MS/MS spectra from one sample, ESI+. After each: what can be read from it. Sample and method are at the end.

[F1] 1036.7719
57.070   0.18 C4H9+ / 67.054   0.09 C5H7+ / 71.086   0.22 C5H11+ / 73.065   0.10 C4H9O+ / 79.054   0.10 C6H7+ / 81.070   0.13 C6H9+ / 85.101   0.16 C6H13+ / 87.044   0.27 C4H7O2+ / 89.060   1.00 C4H9O2+ / 91.054   0.11 C7H7+
93.070   0.11 C7H9+ / 95.085   0.13 C7H11+ / 119.085   0.09 C9H11+ / 131.085   0.10 C10H11+ / 133.086   0.53 / 177.112   0.11 C8H17O4+ / 199.169   0.10 C12H23O2+ / 227.200   0.15 C14H27O2+
Interpretation: Likely formula C52H106O18 ([M+NH4]+, ion C52H110NO18+). A better scan would help confirm this. Elutes at 8.7 min.
Ranked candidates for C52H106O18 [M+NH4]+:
- CCCCCCCCCCCCCCCCCCOCCOCCOCCOCCOCCOCCOCCOCCOCCOCCOCCOCCOCCOCCOCCOCCOCCO 35%
- not listed 65%

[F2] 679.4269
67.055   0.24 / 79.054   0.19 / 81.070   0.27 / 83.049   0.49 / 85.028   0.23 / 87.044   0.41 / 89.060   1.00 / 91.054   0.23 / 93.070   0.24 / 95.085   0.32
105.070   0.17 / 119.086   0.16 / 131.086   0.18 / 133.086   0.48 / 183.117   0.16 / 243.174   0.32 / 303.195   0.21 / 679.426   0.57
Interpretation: By mass alone: 131.086 C10H11+, 119.086 C9H11+, 105.070 C8H9+, 95.085 C7H11+, 93.070 C7H9+, 91.054 C7H7+, 89.060 C4H9O2+, 87.044 C4H7O2+, 85.028 C4H5O2+, 83.049 C5H7O+, 81.070 C6H9+, 79.054 C6H7+, 67.055 C5H7+. Formula candidates: C34H63O13+ 0.29. Elutes at 5.1 min.

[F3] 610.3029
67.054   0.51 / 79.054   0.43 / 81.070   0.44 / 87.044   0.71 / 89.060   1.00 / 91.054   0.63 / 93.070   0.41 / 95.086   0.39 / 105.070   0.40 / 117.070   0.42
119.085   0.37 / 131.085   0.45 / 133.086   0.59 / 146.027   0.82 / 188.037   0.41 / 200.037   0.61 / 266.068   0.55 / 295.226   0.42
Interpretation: By mass alone: 131.085 C10H11+, 119.085 C9H11+, 117.070 C9H9+, 105.070 C8H9+, 95.086 C7H11+, 93.070 C7H9+, 91.054 C7H7+, 89.060 C4H9O2+, 87.044 C4H7O2+, 81.070 C6H9+, 79.054 C6H7+, 67.054 C5H7+. Formula candidates: C31H48NO9S+ 0.46. Elutes at 5.6 min.

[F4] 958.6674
67.055   0.19 C5H7+ / 69.070   0.08 C5H9+ / 79.054   0.06 C6H7+ / 81.070   0.27 C6H9+ / 83.086   0.05 C6H11+ / 87.044   0.20 C4H7O2+ / 89.060   0.85 C4H9O2+ / 93.070   0.09 C7H9+ / 95.085   0.25 C7H11+ / 107.085   0.07 C8H11+
109.101   0.12 C8H13+ / 121.101   0.06 C9H13+ / 133.086   0.46 / 135.117   0.05 C10H15+ / 177.112   0.12 C8H17O4+ / 307.262   1.00 C20H35O2+ / 308.265   0.09 / 447.347   0.05 C28H47O4+
Interpretation: Ion formula probably C48H96NO17+. Elutes at 7.4 min.
Ranked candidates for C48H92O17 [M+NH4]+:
- CCCCCC=CCC=CCCCCCCCC(=O)OCCOCCOCCOCCOCCOCCOCCOCCOCCOCCOCCOCCOCCOCCOCCO (in silico) 15%
- not listed 85%

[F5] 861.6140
59.050   0.34 C3H7O+ / 71.086   0.12 C5H11+ / 81.070   0.13 C6H9+ / 87.044   0.36 C4H7O2+ / 89.060   1.00 / 104.107   0.29 C5H14NO+ / 105.070   0.12 C8H9+ / 106.050   0.45 C3H8NO3+ / 117.091   0.11 C6H13O2+ / 131.070   0.42 C6H11O3+
133.086   0.45 / 145.061   0.70 C5H9N2O3+ / 177.112   0.12 / 280.262   0.17 / 297.242   0.47 C18H33O3+ / 298.274   0.23 C18H36NO2+ / 326.269   0.74 C19H36NO3+ / 413.301   0.67 C22H41N2O5+
Interpretation: Ion formula probably C44H85N4O12+. This ion alone may not settle the call. Elutes at 6.2 min.

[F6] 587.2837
73.029   0.20 C3H5O2+ / 81.070   0.11 C6H9+ / 87.044   0.28 C4H7O2+ / 89.060   1.00 / 133.086   0.48 / 177.112   0.14 / 297.123   0.12 C17H17N2O3+ / 331.166   0.10 C18H23N2O4+ / 344.176   0.25 C22H22N3O+ / 346.192   0.15 C22H24N3O+
360.208   0.28 C23H26N3O+ / 390.181   0.11 C23H24N3O3+ / 404.196   0.19 C24H26N3O3+ / 419.219   0.12 C22H31N2O6+ / 462.203   0.77 C26H28N3O5+ / 463.209   0.54 / 464.215   0.16 / 587.276   0.17
Interpretation: Likely formula C33H38N4O6 ([M+H]+, ion C33H39N4O6+). A better scan would help confirm this. Elutes at 4.6 min.
Ranked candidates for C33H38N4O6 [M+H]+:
- C=CC1=C(C)C(Cc2[nH]c(C=c3[nH]c(=CC4=NC(=O)C(C)C4=CC)c(C)c3CCC(=O)O)c(CCC(=O)O)c2C)NC1=O 30%
- not listed 70%

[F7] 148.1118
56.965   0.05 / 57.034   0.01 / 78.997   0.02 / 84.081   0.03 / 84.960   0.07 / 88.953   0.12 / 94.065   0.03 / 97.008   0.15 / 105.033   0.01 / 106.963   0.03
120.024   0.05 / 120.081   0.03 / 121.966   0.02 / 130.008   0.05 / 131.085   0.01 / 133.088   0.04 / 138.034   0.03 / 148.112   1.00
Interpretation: Ion formula probably C10H14N+. Elutes at 3.0 min.

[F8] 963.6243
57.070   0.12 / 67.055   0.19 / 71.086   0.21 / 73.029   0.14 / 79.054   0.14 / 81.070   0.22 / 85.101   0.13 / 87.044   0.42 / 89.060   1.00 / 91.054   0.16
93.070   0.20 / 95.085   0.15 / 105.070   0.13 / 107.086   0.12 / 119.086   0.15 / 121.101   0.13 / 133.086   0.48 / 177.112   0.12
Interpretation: By mass alone: 121.101 C9H13+, 119.086 C9H11+, 107.086 C8H11+, 105.070 C8H9+, 95.085 C7H11+, 93.070 C7H9+, 91.054 C7H7+, 89.060 C4H9O2+, 87.044 C4H7O2+, 85.101 C6H13+, 81.070 C6H9+, 79.054 C6H7+, 73.029 C3H5O2+, 71.086 C5H11+, 67.055 C5H7+, 57.070 C4H9+. Elutes at 7.4 min.

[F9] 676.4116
69.034   0.11 C4H5O+ / 83.049   0.06 C5H7O+ / 87.044   0.28 C4H7O2+ / 89.060   1.00 C4H9O2+ / 99.044   0.25 C5H7O2+ / 111.044   0.14 C6H7O2+ / 125.060   0.06 C7H9O2+ / 129.055   0.05 C6H9O3+ / 131.070   0.07 C6H11O3+ / 133.086   0.61
155.070   0.15 C8H11O3+ / 173.081   0.06 C8H13O4+ / 177.112   0.14 C8H17O4+ / 207.054   0.08 / 233.070   0.12 / 251.080   0.06 / 277.096   0.08 / 630.311   0.06
Interpretation: Ion formula probably C30H62NO15+. Elutes at 3.0 min.
Ranked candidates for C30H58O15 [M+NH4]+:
- CCOCCOCCOCCOCCOCCOC1COC2C(OCCOCCOCCOCCOCCOCCO)COC12 (in silico) 12%
- not listed 88%

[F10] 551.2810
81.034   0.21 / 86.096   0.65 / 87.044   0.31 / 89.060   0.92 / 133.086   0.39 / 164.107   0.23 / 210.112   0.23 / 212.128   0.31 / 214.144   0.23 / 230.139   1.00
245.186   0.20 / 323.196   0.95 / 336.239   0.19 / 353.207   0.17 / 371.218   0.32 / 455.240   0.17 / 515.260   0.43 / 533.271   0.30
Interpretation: Losses from the precursor: H2O to 533.271, 2 H2O to 515.260, C6H12O6 to 371.218. Formula candidates: C24H43N2O12+ 0.64. If right, neutral C24H42N2O12, [M+H]+. If C24H43N2O12+: main product ions: 533.271 C24H41N2O11+, 515.260 C24H39N2O10+, 455.240 C22H35N2O8+, 371.218 C18H31N2O6+, 353.207 C18H29N2O5+, 336.239 C16H34NO6+, 323.196 C17H27N2O4+, 245.186 C12H25N2O3+, 230.139 C11H20NO4+, 214.144 C11H20NO3+, 212.128 C11H18NO3+, 210.112 C11H16NO3+, 164.107 C10H14NO+, 89.060 C4H9O2+, 87.044 C4H7O2+, 86.096 C5H12N+, 81.034 C5H5O+. Elutes at 3.2 min.

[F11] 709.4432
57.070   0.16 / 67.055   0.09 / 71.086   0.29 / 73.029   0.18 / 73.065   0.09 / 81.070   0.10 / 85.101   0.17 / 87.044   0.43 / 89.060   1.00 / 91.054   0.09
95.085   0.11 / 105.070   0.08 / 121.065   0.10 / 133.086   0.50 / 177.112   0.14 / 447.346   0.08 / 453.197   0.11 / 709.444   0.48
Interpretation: By mass alone: 121.065 C8H9O+, 105.070 C8H9+, 95.085 C7H11+, 91.054 C7H7+, 89.060 C4H9O2+, 87.044 C4H7O2+, 85.101 C6H13+, 81.070 C6H9+, 73.065 C4H9O+, 73.029 C3H5O2+, 71.086 C5H11+, 67.055 C5H7+, 57.070 C4H9+. Formula candidates: C39H66O9P+ 0.36. Elutes at 7.2 min.

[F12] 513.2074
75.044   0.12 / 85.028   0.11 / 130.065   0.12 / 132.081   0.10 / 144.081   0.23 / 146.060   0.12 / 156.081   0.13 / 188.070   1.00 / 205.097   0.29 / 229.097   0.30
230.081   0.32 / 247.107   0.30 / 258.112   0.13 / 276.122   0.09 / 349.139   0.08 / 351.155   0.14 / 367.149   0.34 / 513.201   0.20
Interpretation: Losses from the precursor: C6H10O4 to 367.149, C6H10O5 to 351.155. Formula candidates: C23H33N2O11+ 0.56. If C23H33N2O11+: fragments: 367.149 C17H23N2O7+, 351.155 C17H23N2O6+, 349.139 C17H21N2O6+, 276.122 C15H18NO4+, 258.112 C15H16NO3+, 247.107 C13H15N2O3+, 230.081 C13H12NO3+, 229.097 C13H13N2O2+, 205.097 C11H13N2O2+, 188.070 C11H10NO2+, 156.081 C11H10N+, 146.060 C9H8NO+, 144.081 C10H10N+, 132.081 C9H10N+, 130.065 C9H8N+, 85.028 C4H5O2+, 75.044 C3H7O2+. Elutes at 2.7 min.

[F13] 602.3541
57.070   0.21 C4H9+ / 71.086   0.21 C5H11+ / 81.070   0.24 C6H9+ / 87.044   0.23 C4H7O2+ / 89.060   1.00 C4H9O2+ / 95.085   0.25 C7H11+ / 105.070   0.16 C8H9+ / 119.085   0.21 C9H11+ / 131.085   0.19 C10H11+ / 133.086   0.49
133.101   0.16 / 145.101   0.20 C11H13+ / 177.112   0.17 C8H17O4+ / 227.179   0.20 C17H23+ / 234.052   0.17 C12H10O5+• / 285.221   0.25 C20H29O+ / 314.276   0.24 / 341.305   0.31 C21H41O3+
Interpretation: Likely formula C30H48O11 ([M+NH4]+, ion C30H52NO11+). Elutes at 6.0 min.

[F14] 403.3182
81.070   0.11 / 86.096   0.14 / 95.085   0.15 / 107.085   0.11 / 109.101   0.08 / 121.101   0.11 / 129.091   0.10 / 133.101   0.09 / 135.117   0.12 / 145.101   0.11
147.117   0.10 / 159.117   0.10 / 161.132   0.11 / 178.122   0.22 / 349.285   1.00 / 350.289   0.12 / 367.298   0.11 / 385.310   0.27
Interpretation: Losses from the precursor: 2 H2O to 367.298. By mass alone: 161.132 C12H17+, 159.117 C12H15+, 147.117 C11H15+, 145.101 C11H13+, 135.117 C10H15+, 129.091 C7H13O2+, 121.101 C9H13+, 109.101 C8H13+, 107.085 C8H11+, 95.085 C7H11+, 86.096 C5H12N+, 81.070 C6H9+. Elutes at 4.8 min.

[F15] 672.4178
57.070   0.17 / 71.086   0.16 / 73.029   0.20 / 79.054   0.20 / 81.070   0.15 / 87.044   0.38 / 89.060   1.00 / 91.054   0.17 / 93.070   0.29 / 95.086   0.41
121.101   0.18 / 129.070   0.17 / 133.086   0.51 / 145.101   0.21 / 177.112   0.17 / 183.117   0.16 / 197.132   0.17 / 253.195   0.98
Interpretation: By mass alone: 145.101 C11H13+, 129.070 C10H9+, 121.101 C9H13+, 95.086 C7H11+, 93.070 C7H9+, 91.054 C7H7+, 89.060 C4H9O2+, 87.044 C4H7O2+, 81.070 C6H9+, 79.054 C6H7+, 73.029 C3H5O2+, 71.086 C5H11+, 57.070 C4H9+. Formula candidates: C31H62NO14+ 0.29. Elutes at 6.2 min.

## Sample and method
Organism: Homo sapiens
Acquired on: Q Exactive
Study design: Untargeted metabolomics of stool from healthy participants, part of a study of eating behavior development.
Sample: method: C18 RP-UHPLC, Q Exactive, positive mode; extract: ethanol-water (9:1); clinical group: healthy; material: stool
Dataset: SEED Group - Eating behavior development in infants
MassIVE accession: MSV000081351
